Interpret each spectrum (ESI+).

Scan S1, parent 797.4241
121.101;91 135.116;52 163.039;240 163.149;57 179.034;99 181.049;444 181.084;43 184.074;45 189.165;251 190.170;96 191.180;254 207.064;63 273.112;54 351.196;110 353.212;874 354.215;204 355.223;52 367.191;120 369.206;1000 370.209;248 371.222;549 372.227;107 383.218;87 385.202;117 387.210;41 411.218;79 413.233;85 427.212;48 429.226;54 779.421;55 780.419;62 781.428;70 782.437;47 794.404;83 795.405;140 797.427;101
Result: Low-mass fragments fit 163.149 C12H19+, 121.101 C9H13+. Eluted at 374 s.

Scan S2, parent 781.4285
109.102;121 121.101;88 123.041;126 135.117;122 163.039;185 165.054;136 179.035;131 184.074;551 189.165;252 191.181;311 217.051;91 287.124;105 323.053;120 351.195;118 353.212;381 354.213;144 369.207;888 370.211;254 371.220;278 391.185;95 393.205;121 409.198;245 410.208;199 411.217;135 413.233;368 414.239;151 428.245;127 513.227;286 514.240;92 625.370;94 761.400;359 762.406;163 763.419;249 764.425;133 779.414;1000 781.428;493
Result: Losses from the precursor: H2O to 763.419. Low-mass fragments fit 135.117 C10H15+, 109.102 C8H13+. Eluted at 374 s.

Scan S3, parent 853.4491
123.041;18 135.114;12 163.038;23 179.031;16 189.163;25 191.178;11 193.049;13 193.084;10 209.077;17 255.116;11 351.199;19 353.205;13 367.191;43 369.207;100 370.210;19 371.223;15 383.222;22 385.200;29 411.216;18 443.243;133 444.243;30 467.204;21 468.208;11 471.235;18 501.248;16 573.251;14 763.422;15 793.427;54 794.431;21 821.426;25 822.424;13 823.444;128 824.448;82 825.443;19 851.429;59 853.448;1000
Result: Losses from the precursor: CH2O to 823.444, CH4O to 821.426, C2H4O2 to 793.427. Eluted at 375 s.

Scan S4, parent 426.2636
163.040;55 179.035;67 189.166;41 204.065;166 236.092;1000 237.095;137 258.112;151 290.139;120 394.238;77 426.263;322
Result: Tentative composition C26H36NO4+. Class: Isoindoles and derivatives. (p = 0.86). Eluted at 379 s.
Assigned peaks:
163.040: C9H7O3+
179.035: C9H7O4+
204.065: C11H10NO3+
236.092: C12H14NO4+
258.112: C15H16NO3+
290.139: C16H20NO4+
394.238: C25H32NO3+ loss of CH4O
426.263: precursor

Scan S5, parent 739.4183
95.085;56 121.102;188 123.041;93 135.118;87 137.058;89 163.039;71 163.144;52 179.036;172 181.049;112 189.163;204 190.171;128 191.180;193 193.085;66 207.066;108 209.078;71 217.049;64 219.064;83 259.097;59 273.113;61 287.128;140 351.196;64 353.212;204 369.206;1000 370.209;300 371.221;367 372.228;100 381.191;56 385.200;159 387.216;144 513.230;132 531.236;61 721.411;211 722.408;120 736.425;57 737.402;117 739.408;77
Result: Tentative composition C46H59O8+. Another ion of the same compound would help confirm this. (p = 0.71). Eluted at 387 s.
Assigned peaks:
95.085: C7H11+
121.102: C9H13+
137.058: C8H9O2+
163.039: C9H7O3+
181.049: C9H9O4+
189.163: C14H21+
191.180: C14H23+
193.085: C11H13O3+
207.066: C11H11O4+
217.049: C12H9O4+
219.064: C12H11O4+
259.097: C15H15O4+
273.113: C16H17O4+
287.128: C17H19O4+
351.196: C23H27O3+
353.212: C23H29O3+
369.206: C23H29O4+
371.221: C23H31O4+
381.191: C20H29O7+
385.200: C23H29O5+
387.216: C23H31O5+
513.230: C32H33O6+
531.236: C32H35O7+
721.411: C46H57O7+ loss of H2O

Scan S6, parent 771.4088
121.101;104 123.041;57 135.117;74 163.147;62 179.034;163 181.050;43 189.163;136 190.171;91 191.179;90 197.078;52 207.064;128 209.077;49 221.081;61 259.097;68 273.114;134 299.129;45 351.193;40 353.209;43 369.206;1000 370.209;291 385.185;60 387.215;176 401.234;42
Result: Low-mass fragments fit 135.117 C10H15+, 121.101 C9H13+. Eluted at 388 s.

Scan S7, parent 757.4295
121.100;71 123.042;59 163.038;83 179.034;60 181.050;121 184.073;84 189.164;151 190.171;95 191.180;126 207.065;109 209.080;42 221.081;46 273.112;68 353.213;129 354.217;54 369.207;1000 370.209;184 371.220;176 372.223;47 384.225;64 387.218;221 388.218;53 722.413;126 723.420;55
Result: C46H61O9+; most likely C46H60O9 as [M+H]+. No structure assigned. (p = 0.89). Eluted at 389 s.
Assigned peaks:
163.038: C9H7O3+
179.034: C9H7O4+
181.050: C9H9O4+
189.164: C14H21+
191.180: C14H23+
207.065: C11H11O4+
209.080: C11H13O4+
221.081: C12H13O4+
273.112: C16H17O4+
353.213: C23H29O3+
369.207: C23H29O4+
371.220: C23H31O4+
387.218: C23H31O5+

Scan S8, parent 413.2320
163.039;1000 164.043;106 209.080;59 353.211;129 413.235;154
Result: [M+H-H2O]+ of C25H34O6; a weak lead is Stachybotrysin B, CC(=O)OC1CCC2(C)C(CCC(C)C23Cc2c(O)cc(CO)c(C=O)c2O3)C1(C)C or something close to it. (p = 0.60). Eluted at 394 s.
Candidates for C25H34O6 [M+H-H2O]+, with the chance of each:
Stachybotrysin B, CC(=O)OC1CCC2(C)C(CCC(C)C23Cc2c(O)cc(CO)c(C=O)c2O3)C1(C)C 6%
Myrothecisin C, CC(=O)OC1CC=C2C(CCC(C)C2(C)Cc2c(O)cc(CO)c(C=O)c2O)C1(C)C 5%
something else 89%
Assigned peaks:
163.039: C9H7O3+
209.080: C11H13O4+
353.211: C23H29O3+ loss of C2H4O2
413.235: precursor

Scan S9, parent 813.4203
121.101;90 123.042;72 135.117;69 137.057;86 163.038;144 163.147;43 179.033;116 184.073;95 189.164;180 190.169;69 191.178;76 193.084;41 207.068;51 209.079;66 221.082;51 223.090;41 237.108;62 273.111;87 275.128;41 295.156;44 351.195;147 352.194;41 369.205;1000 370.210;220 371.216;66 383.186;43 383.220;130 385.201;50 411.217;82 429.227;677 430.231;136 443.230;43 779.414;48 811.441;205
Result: Low-mass fragments fit 135.117 C10H15+, 121.101 C9H13+. Eluted at 395 s.

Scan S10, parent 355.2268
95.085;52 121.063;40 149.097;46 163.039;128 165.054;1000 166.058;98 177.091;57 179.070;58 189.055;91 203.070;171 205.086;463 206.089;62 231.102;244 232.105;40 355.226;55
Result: Likely CC(C)=CCCC(C)=CCCC1(C)C=Cc2c(O)cc(C)c(C=O)c2O1 or a close isomer (C23H30O3, [M+H]+). (p = 0.73). Eluted at 396 s.
Assigned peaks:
95.085: C7H11+
149.097: C10H13O+
163.039: C9H7O3+
165.054: C9H9O3+
177.091: C11H13O2+
179.070: C10H11O3+
189.055: C11H9O3+
203.070: C12H11O3+
205.086: C12H13O3+
231.102: C14H15O3+
355.226: precursor

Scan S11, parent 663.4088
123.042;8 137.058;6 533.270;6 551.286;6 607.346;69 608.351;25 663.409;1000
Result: C35H60NaO10+; most likely C35H60O10 as [M+Na]+. No structure assigned. This scan alone may not settle the call. (p = 0.71). Eluted at 405 s.
Assigned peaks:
137.058: C6H10NaO2+
533.270: C27H42NaO9+
551.286: C27H44NaO10+
607.346: C31H52NaO10+ loss of C4H8
663.409: precursor

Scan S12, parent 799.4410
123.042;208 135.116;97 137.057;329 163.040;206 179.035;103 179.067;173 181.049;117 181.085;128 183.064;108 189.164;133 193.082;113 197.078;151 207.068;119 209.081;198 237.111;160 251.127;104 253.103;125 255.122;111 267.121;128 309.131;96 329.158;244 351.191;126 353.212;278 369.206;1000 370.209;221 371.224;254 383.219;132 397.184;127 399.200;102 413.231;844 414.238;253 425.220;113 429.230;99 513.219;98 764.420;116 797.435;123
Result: Low-mass fragments fit 135.116 C10H15+. Eluted at 406 s.

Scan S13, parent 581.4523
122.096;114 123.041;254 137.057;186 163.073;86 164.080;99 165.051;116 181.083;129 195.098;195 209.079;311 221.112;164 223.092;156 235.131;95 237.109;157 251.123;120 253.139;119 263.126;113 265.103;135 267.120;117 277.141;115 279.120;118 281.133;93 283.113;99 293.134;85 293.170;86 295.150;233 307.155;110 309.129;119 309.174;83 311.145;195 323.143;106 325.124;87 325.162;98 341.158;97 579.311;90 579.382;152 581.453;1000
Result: Tentative composition C36H62NaO4+. This scan alone may not settle the call. Eluted at 470 s.

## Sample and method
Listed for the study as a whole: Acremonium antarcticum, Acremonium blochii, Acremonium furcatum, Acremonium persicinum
MS platform: impact HD
Preparation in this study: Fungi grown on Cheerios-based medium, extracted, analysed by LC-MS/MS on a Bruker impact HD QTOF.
Medium: Cheerios-based medium
Method: LC-MS/MS, Bruker impact HD
Study: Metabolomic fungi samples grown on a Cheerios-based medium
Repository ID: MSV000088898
